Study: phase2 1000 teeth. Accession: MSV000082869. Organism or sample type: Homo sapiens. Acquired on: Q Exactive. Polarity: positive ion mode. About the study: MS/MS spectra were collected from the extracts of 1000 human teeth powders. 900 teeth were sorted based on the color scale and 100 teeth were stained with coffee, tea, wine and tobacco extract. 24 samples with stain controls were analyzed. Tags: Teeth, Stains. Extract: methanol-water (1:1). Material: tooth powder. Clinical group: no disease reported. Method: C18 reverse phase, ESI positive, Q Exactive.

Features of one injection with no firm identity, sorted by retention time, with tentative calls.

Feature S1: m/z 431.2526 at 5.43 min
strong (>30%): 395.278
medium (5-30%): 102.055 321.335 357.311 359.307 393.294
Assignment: Losses from the precursor: HCl to 395.278. Low-mass fragments fit 102.055 C4H8NO2+.

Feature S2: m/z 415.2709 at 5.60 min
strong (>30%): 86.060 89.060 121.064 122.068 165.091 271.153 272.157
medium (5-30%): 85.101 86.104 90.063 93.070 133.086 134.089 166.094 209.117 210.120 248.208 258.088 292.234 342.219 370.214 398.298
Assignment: Losses from the precursor: C2H7N to 370.214. Low-mass fragments fit 93.070 C7H9+, 89.060 C4H9O2+, 86.060 C4H8NO+, 85.101 C6H13+. Often a marker: 89.060 (polyethylene glycol unit); isomers are possible.

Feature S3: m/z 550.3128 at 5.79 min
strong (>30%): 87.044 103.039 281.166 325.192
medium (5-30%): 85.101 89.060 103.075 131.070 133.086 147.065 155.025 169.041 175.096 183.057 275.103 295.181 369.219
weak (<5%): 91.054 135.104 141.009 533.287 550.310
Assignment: Candidate ion formulas, none certain: C26H49NO9P+, score 0.85. Assuming C26H49NO9P+: fragments: 533.287 C26H46O9P+, 369.219 C20H34O4P+, 325.192 C18H30O3P+, 275.103 C12H20O5P+, 175.096 C8H15O4+, 147.065 C6H11O4+, 133.086 C6H13O3+, 131.070 C6H11O3+, 103.075 C5H11O2+, 103.039 C4H7O3+, 91.054 C7H7+, 89.060 C4H9O2+, 87.044 C4H7O2+, 85.101 C6H13+.

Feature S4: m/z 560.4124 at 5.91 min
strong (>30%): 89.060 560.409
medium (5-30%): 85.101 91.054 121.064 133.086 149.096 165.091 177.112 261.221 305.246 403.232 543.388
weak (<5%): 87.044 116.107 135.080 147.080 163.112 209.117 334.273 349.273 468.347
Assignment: Candidate ion formulas, none certain: C30H58NO8+, score 0.64. Assuming C30H58NO8+: fragments: 543.388 C30H55O8+, 403.232 C20H35O8+, 305.246 C20H33O2+, 261.221 C18H29O+, 209.117 C12H17O3+, 165.091 C10H13O2+, 163.112 C11H15O+, 149.096 C10H13O+, 147.080 C10H11O+, 135.080 C9H11O+, 121.064 C8H9O+, 91.054 C7H7+, 87.044 C4H7O2+, 85.101 C6H13+. Losses from the precursor: NH3 to 543.388.

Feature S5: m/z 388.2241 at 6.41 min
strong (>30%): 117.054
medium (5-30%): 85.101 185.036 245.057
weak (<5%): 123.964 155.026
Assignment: Candidate ion formulas, none certain: C19H35NO5P+, score 0.12. Low-mass fragments fit 117.054 C5H9O3+, 85.101 C6H13+.

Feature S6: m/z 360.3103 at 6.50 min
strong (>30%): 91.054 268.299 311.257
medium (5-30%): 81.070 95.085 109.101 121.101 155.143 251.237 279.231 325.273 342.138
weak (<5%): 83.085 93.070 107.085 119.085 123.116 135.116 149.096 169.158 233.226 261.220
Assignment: Best ion formula, uncertain: C20H42NO4+. Estimated probability 0.77.
Peak formulas, by exact mass: 81.070 C6H9+; 91.054 C7H7+; 93.070 C7H9+; 95.085 C7H11+; 109.101 C8H13+; 119.085 C9H11+; 121.101 C9H13+; 135.116 C10H15+; 155.143 C10H19O+; 233.226 C17H29+; 251.237 C17H31O+; 261.220 C18H29O+ (C2H13NO3 lost); 268.299 C18H38N+ (C2H4O4 lost); 279.231 C18H31O2+ (C2H11NO2 lost); 311.257 C19H35O3+ (CH7NO lost); 325.273 C20H37O3+ (H2O + NH3 lost)
